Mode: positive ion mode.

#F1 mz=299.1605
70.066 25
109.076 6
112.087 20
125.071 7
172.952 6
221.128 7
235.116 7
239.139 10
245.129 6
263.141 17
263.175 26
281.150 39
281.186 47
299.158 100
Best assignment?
Mass differences fit H2O to 281.150, 3 H2O to 245.129, C2H4O2 to 239.139. Small ions: 125.071 C6H9N2O+, 112.087 C5H10N3+, 109.076 C6H9N2+, 70.066 C4H8N+. Commonly read as 70.066 (proline immonium), though other structures fit. It comes off at 37 s.

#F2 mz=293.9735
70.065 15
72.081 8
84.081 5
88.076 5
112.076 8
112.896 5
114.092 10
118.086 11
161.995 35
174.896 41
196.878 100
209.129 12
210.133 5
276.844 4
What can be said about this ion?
Small ions: 72.081 C4H10N+, 70.065 C4H8N+. It comes off at 16 s.

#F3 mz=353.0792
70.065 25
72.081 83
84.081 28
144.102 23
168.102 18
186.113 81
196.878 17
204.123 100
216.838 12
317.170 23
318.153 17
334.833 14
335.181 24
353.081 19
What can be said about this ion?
Small ions: 144.102 C7H14NO2+, 84.081 C5H10N+, 72.081 C4H10N+, 70.065 C4H8N+. Commonly read as 84.081 (lysine or pipecolate immonium), 70.065 (proline immonium), though other structures fit. It comes off at 15 s.

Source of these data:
Sample origin: Homo sapiens
Mass spectrometer: Q Exactive
Preparation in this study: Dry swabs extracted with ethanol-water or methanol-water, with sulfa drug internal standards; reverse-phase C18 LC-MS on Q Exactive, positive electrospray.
Sample metadata: time: day 4; treatment: bacteriophage therapy with antibiotics; material: saliva swab; method: C18 reverse phase, positive ESI, Q Exactive; extract: methanol-water (4:1); clinical group: Staphylococcus aureus device infection
Study: Bacteriophage
Keywords: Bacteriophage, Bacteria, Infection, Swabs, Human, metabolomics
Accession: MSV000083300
